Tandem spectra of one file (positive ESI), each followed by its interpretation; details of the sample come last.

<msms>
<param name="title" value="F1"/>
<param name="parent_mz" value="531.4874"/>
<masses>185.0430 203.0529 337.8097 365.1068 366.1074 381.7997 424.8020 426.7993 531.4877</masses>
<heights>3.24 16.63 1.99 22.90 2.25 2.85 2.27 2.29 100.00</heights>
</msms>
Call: Ion formula C32H64N2NaO2+; adduct and structure open. Another ion of the same compound would help confirm this. Elutes at 670 s.

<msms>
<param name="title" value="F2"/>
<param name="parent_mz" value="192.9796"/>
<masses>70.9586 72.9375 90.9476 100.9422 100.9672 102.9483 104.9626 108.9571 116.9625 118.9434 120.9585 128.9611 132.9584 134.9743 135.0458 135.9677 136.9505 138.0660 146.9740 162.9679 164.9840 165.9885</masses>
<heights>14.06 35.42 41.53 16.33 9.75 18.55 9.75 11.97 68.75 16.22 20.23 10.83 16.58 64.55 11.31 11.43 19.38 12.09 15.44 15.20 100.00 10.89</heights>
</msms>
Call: Reads as inorganic or metal-containing ion. Estimated probability 0.80. Elutes at 800 s.

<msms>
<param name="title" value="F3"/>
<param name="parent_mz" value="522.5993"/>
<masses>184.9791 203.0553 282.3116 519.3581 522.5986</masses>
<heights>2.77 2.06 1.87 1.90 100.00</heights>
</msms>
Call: Best ion formula, uncertain: C36H76N+. Elutes at 732 s.

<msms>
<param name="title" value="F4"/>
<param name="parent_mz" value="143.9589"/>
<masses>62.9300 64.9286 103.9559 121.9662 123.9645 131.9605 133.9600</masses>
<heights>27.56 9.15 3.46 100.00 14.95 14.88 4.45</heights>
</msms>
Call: Reads as inorganic or metal-containing ion. Estimated probability 0.80. Elutes at 752 s.

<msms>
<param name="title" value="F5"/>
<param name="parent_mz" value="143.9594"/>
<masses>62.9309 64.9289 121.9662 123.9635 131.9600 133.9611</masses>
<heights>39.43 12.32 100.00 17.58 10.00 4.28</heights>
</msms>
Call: Reads as inorganic or metal-containing ion. Estimated probability 0.80. Elutes at 693 s.

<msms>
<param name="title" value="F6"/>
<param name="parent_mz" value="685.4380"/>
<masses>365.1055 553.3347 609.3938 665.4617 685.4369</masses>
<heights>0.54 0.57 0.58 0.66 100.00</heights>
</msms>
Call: Best ion formula, uncertain: C42H63NaO4P+. Another ion of the same compound would help confirm this. Elutes at 708 s.

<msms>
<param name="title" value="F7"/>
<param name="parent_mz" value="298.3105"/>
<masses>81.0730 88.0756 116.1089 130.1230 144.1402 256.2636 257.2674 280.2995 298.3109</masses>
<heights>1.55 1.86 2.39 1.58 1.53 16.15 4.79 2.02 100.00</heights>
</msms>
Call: Ion C19H40NO+, likely [M+H]+ of C19H39NO; structure open. Likely class: Fatty Acyls. Estimated probability 0.96. Elutes at 556 s.
Peak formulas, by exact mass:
- 298.3109 C19H40NO+ precursor
- 280.2995 C19H38N+ loss of H2O
- 256.2636 C16H34NO+ loss of C3H6
- 130.1230 C7H16NO+ loss of C12H24
- 88.0756 C4H10NO+
Possible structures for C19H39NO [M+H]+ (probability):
- Hexadecanoic acid propylamide, CCCCCCCCCCCCCCCC(=O)NCCC (15%)
- Palmitoylisopropylamide, CCCCCCCCCCCCCCCC(=O)NC(C)C (9%)
- other (76%)

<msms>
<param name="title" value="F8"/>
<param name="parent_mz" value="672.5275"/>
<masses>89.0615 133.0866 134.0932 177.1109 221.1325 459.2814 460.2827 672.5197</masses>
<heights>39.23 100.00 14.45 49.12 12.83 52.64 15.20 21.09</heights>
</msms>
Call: Ion C34H74NO11+, likely [M+NH4]+ of C34H70O11; structure open. Likely class: Organooxygen compounds. A better scan would help confirm this. Estimated probability 0.75. Elutes at 507 s.
Peak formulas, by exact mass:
- 672.5197 C34H74NO11+ precursor
- 459.2814 C20H43O11+
- 221.1325 C17H17+
- 133.0866 C6H13O3+
Possible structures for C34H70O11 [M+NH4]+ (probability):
- CCCCCCCCCCCCCCOCCOCCOCCOCCOCCOCCOCCOCCOCCOCCO (35%)
- other (65%)

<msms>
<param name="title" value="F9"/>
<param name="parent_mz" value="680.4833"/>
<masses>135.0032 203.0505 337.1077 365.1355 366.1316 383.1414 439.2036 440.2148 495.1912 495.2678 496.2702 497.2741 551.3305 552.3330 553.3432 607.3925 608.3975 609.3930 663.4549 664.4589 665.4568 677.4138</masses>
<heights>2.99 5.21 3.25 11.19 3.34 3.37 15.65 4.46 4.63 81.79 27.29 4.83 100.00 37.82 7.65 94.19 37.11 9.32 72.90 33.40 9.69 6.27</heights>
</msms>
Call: Likely Tris(2,4-di-tert-butylphenyl)phosphate, CC(C)(C)c1ccc(OP(=O)(Oc2ccc(C(C)(C)C)cc2C(C)(C)C)Oc2ccc(C(C)(C)C)cc2C(C)(C)C)c(C(C)(C)C)c1 (C42H63O4P, [M+NH4]+). Likely class: Organic phosphoric acids and derivatives. Estimated probability 0.80. Elutes at 708 s.
Peak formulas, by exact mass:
- 663.4549 C42H64O4P+ loss of NH3
- 607.3925 C38H56O4P+ loss of C4H11N
- 553.3432 C34H50O4P+ loss of C8H17N
- 551.3305 C34H48O4P+ loss of C8H19N
- 495.2678 C30H40O4P+ loss of C12H27N
- 439.2036 C26H32O4P+
Possible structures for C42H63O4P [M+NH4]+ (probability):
- Tris(2,4-di-tert-butylphenyl)phosphate, CC(C)(C)c1ccc(OP(=O)(Oc2ccc(C(C)(C)C)cc2C(C)(C)C)Oc2ccc(C(C)(C)C)cc2C(C)(C)C)c(C(C)(C)C)c1 (80%)
- other (20%)

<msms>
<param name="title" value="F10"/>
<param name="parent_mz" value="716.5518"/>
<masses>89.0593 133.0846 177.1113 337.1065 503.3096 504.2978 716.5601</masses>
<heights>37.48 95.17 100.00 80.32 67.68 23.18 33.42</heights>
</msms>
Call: Ion C36H78NO12+, likely [M+NH4]+ of C36H74O12; structure open. Estimated probability 0.80. Elutes at 506 s.
Peak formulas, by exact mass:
- 716.5601 C36H78NO12+ precursor
- 503.3096 C22H47O12+
- 177.1113 C8H17O4+
- 89.0593 C4H9O2+
Possible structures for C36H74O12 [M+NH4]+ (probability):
- CCCCCCCCCCCCCCOCCOCCOCCOCCOCCOCCOCCOCCOCCOCCOCCO (42%)
- other (58%)

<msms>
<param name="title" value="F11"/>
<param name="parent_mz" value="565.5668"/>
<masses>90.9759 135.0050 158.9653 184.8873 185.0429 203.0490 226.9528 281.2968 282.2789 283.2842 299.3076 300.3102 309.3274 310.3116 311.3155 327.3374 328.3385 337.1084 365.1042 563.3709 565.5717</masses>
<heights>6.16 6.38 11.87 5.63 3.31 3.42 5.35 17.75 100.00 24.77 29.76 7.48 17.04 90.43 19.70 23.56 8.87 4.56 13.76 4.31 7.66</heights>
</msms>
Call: Tentatively N-[2-(hexadecanoylamino)ethyl]octadecanamide, CCCCCCCCCCCCCCCCCC(=O)NCCNC(=O)CCCCCCCCCCCCCCC or a related isomer (C36H72N2O2, [M+H]+). Estimated probability 0.52. Elutes at 786 s.
Peak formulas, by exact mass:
- 565.5717 C36H73N2O2+ precursor
- 327.3374 C20H43N2O+
- 310.3116 C20H40NO+
- 309.3274 C20H41N2+
- 299.3076 C18H39N2O+
- 282.2789 C18H36NO+
- 281.2968 C18H37N2+
Possible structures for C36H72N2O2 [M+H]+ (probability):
- N-[2-(hexadecanoylamino)ethyl]octadecanamide, CCCCCCCCCCCCCCCCCC(=O)NCCNC(=O)CCCCCCCCCCCCCCC (45%)
- other (55%)

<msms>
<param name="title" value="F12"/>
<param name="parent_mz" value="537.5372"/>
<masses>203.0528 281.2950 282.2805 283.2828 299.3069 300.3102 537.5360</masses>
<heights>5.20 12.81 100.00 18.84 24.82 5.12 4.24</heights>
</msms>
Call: Tentatively N-[2-(hexadecanoylamino)ethyl]hexadecanamide, CCCCCCCCCCCCCCCC(=O)NCCNC(=O)CCCCCCCCCCCCCCC or a related isomer (C34H68N2O2, [M+H]+). Likely class: Fatty Acyls. Estimated probability 0.68. Elutes at 718 s.
Peak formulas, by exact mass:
- 537.5360 C34H69N2O2+ precursor
- 299.3069 C18H39N2O+
- 282.2805 C18H36NO+
- 281.2950 C18H37N2+
Possible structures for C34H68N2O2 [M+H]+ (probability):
- N-[2-(hexadecanoylamino)ethyl]hexadecanamide, CCCCCCCCCCCCCCCC(=O)NCCNC(=O)CCCCCCCCCCCCCCC (68%)
- other (32%)

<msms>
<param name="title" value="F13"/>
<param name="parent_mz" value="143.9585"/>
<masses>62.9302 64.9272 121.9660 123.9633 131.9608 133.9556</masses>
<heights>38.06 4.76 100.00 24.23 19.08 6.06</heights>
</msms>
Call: Reads as inorganic or metal-containing ion. Estimated probability 0.80. Elutes at 717 s.

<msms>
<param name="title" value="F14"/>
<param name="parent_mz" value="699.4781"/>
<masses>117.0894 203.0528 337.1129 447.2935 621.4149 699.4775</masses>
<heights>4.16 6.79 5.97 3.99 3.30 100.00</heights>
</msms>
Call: Best ion formula, uncertain: C39H70O8P+. What was isolated is the M+2 isotope of that ion. Elutes at 571 s.

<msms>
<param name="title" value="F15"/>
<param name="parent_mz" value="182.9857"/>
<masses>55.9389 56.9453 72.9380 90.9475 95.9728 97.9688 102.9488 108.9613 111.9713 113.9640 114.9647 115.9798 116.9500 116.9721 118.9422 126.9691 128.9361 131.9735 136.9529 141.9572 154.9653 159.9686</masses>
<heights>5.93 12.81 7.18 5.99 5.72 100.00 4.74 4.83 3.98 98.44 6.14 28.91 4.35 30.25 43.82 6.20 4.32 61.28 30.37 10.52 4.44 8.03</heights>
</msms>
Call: Reads as inorganic or metal-containing ion. Estimated probability 0.80. Elutes at 802 s.

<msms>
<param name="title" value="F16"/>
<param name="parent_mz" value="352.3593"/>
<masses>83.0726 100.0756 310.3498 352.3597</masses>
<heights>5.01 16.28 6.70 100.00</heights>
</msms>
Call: Best ion formula, uncertain: C23H46NO+. Estimated probability 0.51. Elutes at 592 s.
Peak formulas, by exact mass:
- 352.3597 C23H46NO+ precursor
- 100.0756 C5H10NO+

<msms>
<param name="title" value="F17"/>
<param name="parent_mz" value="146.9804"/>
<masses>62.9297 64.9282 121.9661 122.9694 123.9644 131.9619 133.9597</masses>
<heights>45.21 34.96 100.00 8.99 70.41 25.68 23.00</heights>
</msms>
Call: Reads as inorganic or metal-containing ion. Estimated probability 0.80. Elutes at 755 s.

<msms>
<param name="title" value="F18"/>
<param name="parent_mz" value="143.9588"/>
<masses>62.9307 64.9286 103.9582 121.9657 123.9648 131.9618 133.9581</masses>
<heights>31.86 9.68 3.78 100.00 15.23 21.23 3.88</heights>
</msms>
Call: Reads as inorganic or metal-containing ion. Estimated probability 0.80. Elutes at 773 s.

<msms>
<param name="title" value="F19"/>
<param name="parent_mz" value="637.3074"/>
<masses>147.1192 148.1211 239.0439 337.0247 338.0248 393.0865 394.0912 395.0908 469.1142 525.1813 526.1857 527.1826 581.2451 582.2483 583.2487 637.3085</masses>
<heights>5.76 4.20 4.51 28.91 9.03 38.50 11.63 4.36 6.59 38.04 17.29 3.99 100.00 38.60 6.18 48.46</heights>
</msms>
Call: Best ion formula, uncertain: C33H51O8P2+. Estimated probability 0.58. Elutes at 528 s.
Peak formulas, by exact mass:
- 637.3085 C33H51O8P2+ precursor
- 581.2451 C29H43O8P2+ loss of C4H8
- 525.1813 C25H35O8P2+ loss of C8H16
- 393.0865 C15H23O8P2+
- 239.0439 C4H17O7P2+
Possible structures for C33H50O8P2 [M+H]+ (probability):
- CC(C)(C)c1ccc(OP2(=O)OCC3(CO2)COP(=O)(Oc2ccc(C(C)(C)C)cc2C(C)(C)C)OC3)c(C(C)(C)C)c1 (47%)
- other (53%)

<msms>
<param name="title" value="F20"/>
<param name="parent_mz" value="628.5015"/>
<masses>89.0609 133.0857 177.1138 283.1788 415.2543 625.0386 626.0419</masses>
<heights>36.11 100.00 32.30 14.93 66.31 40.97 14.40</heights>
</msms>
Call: Ion C32H70NO10+, likely [M+NH4]+ of C32H66O10; structure open. Estimated probability 0.75. Elutes at 509 s.
Peak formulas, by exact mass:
- 415.2543 C18H39O10+
- 283.1788 C15H25NO4+•
- 133.0857 C6H13O3+
Possible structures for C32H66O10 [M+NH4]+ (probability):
- CCCCCCCCCCCCCCOCCOCCOCCOCCOCCOCCOCCOCCOCCO (28%)
- CCCCCCCCCCCCC(C)OCCOCCOCCOCCOCCOCCOCCOCCOCCO (in silico) (7%)
- other (65%)

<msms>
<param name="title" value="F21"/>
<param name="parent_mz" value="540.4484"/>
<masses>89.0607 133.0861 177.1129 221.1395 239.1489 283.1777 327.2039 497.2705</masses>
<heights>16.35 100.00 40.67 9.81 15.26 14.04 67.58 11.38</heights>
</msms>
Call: Ion C28H62NO8+, likely [M+NH4]+ of C28H58O8; structure open. Estimated probability 0.82. Elutes at 511 s.
Peak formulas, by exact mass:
- 239.1489 C10H23O6+
Possible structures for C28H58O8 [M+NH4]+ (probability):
- CCCCCCCCCCCCCCOCCOCCOCCOCCOCCOCCOCCO (51%)
- CCCCCCCCCCCCC(C)OCCOCCOCCOCCOCCOCCOCCO (in silico) (3%)
- other (46%)

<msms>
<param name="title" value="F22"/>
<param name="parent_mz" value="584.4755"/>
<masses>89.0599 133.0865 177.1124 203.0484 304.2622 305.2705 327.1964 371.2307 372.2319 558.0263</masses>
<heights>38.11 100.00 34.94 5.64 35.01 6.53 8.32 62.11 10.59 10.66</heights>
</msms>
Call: Best ion formula, uncertain: C30H66NO9+. Estimated probability 0.79. Elutes at 509 s.
Peak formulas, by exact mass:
- 305.2705 C17H37O4+
- 304.2622 C20H34NO+
- 177.1124 C8H17O4+
- 133.0865 C6H13O3+
- 89.0599 C4H9O2+

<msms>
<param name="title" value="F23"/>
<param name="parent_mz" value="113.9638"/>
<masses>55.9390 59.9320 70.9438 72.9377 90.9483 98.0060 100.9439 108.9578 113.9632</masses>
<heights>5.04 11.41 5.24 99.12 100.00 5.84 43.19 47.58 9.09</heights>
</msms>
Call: Reads as inorganic or metal-containing ion. Estimated probability 0.80. Elutes at 798 s.

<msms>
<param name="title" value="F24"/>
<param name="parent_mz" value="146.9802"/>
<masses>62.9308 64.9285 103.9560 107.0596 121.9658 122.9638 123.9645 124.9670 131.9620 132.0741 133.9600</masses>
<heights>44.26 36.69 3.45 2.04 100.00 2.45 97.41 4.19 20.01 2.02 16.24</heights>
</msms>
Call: Reads as inorganic or metal-containing ion. Estimated probability 0.80. Elutes at 788 s.

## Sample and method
Source given for the study: food metagenome
Acquired on: maXis
Method: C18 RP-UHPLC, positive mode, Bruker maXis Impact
Extract: ethanol extraction
Material: Spiced Jaegermeister 35.5% ABV
Beverage category: grain/grass
Title: GFOP beverage
Accession: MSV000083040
